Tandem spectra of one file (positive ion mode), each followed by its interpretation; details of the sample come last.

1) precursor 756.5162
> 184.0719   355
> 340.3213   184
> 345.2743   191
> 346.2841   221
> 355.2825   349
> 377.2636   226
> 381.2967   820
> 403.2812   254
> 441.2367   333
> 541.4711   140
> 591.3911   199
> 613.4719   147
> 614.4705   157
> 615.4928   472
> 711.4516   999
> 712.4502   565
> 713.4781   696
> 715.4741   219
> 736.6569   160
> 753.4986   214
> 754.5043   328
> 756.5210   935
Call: Best ion formula, uncertain: C41H75NO9P+. This scan alone may not settle the call. Retention 635 s.

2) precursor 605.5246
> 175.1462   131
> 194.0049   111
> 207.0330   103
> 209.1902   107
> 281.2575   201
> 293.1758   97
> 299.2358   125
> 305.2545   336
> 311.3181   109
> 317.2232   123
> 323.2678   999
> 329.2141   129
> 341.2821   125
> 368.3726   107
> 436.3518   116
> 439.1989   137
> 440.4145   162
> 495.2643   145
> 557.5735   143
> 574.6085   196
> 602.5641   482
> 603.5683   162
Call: Best ion formula, uncertain: C37H69N2O4+. Retention 638 s.

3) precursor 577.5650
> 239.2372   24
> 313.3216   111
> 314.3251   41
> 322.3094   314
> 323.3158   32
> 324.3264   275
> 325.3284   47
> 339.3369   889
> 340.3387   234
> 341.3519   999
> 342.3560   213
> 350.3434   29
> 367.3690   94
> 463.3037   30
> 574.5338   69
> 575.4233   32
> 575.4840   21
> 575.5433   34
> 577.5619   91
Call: C37H73N2O2+; most likely C37H72N2O2 as [M+H]+. No structure assigned. Retention 641 s.
Chance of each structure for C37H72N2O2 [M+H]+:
  CCCCCCC=CCCCCCCCC(=O)NCCCCCNC(=O)CCCCCCCCCCCCCCC (in silico), p=21%
  something else, p=79%
Peaks:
  577.5619 C37H73N2O2+ precursor
  367.3690 C23H47N2O+
  341.3519 C21H45N2O+
  339.3369 C21H43N2O+
  324.3264 C21H42NO+
  322.3094 C21H40NO+
  313.3216 C19H41N2O+

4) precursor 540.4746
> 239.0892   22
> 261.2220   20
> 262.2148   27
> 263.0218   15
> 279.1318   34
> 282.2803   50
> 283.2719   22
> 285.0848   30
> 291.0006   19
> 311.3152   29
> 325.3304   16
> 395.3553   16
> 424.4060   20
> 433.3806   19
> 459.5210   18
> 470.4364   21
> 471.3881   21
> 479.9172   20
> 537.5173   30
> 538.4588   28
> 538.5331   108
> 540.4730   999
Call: Best ion formula, uncertain: C34H63NNaO2+. Another ion of the same compound would help confirm this. Retention 642 s.

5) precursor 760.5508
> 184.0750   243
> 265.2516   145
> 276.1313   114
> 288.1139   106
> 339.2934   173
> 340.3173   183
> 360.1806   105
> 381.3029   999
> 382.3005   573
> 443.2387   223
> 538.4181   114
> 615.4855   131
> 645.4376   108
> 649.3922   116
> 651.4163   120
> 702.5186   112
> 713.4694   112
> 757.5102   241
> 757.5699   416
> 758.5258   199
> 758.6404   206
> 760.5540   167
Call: Best ion formula, uncertain: C41H79NO9P+. This scan alone may not settle the call. Retention 642 s.
Peaks:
  760.5540 C41H79NO9P+ precursor
  645.4376 C34H64NO8P+•
  443.2387 C19H40O9P+
  381.3029 C26H39NO+•
  360.1806 C20H26NO5+
  339.2934 C24H37N+•
  265.2516 C18H33O+
  184.0750 C12H10NO+

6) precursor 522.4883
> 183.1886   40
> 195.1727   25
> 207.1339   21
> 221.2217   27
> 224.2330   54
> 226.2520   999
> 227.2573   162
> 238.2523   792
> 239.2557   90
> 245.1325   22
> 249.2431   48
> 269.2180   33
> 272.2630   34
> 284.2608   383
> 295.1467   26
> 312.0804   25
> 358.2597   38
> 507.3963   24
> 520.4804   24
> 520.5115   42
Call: Best ion formula, uncertain: C33H64NO3+. This scan alone may not settle the call. Retention 645 s.
Peaks:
  238.2523 C16H32N+
  226.2520 C15H32N+

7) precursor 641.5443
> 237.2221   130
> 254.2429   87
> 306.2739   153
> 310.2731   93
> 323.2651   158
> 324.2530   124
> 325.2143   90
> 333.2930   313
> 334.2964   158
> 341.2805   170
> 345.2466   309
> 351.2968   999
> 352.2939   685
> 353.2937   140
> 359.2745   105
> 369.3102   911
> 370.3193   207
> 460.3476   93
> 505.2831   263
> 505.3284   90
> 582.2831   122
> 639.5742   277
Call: Best ion formula, uncertain: C37H73N2O6+. This scan alone may not settle the call. Retention 663 s.

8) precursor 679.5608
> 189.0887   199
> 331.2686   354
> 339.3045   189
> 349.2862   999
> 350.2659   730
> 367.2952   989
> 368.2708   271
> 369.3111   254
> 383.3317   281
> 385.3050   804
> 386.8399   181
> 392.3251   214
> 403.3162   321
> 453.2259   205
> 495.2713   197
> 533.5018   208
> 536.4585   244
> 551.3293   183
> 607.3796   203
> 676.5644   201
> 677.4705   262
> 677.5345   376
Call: Precursor loses C6H10O4 to 533.5018. Retention 667 s.

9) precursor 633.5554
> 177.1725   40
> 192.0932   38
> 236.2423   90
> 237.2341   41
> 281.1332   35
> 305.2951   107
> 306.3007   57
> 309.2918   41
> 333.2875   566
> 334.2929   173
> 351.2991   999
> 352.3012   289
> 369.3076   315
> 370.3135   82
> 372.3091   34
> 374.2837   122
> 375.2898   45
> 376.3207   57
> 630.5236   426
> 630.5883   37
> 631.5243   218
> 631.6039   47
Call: C39H73N2O4+; most likely C39H72N2O4 as [M+H]+. No structure assigned. Class: Carboxylic acids and derivatives. Retention 673 s.
Peaks:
  376.3207 C24H42NO2+
  351.2991 C21H39N2O2+
  305.2951 C20H37N2+

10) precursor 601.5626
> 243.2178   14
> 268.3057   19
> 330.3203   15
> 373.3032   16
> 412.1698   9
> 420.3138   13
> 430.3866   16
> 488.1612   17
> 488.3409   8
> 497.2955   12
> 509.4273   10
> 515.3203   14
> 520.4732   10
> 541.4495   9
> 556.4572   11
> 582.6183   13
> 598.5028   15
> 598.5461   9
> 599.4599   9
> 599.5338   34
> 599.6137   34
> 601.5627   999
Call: Composition C37H74N2NaO2+; not identified further. Another ion of the same compound would help confirm this. Retention 679 s.

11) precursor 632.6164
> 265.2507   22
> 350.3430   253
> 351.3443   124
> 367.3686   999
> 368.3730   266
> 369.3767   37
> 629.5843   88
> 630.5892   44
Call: Tentatively N-[5-[[(Z)-octadec-9-enoyl]amino]pentyl]octadec-9-enamide, CCCCCCCCC=CCCCCCCCC(=O)NCCCCCNC(=O)CCCCCCCC=CCCCCCCCC or a related isomer (C41H78N2O2, [M+H]+). Class: Fatty Acyls. The selected precursor is its M+1 isotope peak. Retention 685 s.

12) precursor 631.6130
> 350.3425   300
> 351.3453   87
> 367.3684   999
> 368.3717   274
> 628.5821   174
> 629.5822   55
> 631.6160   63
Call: Tentatively N-[5-[[(Z)-octadec-9-enoyl]amino]pentyl]octadec-9-enamide, CCCCCCCCC=CCCCCCCCC(=O)NCCCCCNC(=O)CCCCCCCC=CCCCCCCCC or a related isomer (C41H78N2O2, [M+H]+). Retention 685 s.
Chance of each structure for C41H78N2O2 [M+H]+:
  N-[5-[[(Z)-octadec-9-enoyl]amino]pentyl]octadec-9-enamide, CCCCCCCCC=CCCCCCCCC(=O)NCCCCCNC(=O)CCCCCCCC=CCCCCCCCC, p=62%
  something else, p=38%
Peaks:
  631.6160 C41H79N2O2+ precursor
  367.3684 C23H47N2O+
  350.3425 C23H44NO+

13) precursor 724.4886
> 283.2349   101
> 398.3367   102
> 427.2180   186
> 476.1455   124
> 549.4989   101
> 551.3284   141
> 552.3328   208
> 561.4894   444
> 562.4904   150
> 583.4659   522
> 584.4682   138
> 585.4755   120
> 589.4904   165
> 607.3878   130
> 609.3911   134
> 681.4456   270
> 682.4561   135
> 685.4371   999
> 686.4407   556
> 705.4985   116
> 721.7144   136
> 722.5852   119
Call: Best ion formula, uncertain: C38H72NNaO8P+. Retention 687 s.

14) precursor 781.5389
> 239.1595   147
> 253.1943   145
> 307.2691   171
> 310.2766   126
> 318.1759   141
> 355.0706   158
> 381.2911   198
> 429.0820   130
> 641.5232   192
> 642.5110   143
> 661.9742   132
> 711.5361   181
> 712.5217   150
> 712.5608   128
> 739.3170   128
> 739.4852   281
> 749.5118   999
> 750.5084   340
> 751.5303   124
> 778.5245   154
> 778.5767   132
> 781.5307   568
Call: Precursor loses CH2O to 751.5303, CH4O to 749.5118. Retention 689 s.

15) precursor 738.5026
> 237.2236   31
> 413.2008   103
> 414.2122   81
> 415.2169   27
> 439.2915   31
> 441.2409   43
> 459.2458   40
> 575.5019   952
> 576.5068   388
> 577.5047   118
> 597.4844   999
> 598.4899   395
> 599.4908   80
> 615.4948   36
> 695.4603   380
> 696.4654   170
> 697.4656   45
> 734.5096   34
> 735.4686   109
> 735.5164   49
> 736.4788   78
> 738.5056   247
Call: Best ion formula, uncertain: C39H74NNaO8P+. Class: Glycerophospholipids. Retention 696 s.
Peaks:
  738.5056 C39H74NNaO8P+ precursor
  695.4603 C37H69NaO8P+ (loss of C2H5N)
  597.4844 C37H66NaO4+
  459.2458 C21H41NaO7P+
  441.2409 C23H38O6P+

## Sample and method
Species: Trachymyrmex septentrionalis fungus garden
Acquired on: maXis
Extract: dichloromethane/methanol
Method: C18 reversed phase, ESI, maXis Q-TOF
Material: fungus garden
Dataset: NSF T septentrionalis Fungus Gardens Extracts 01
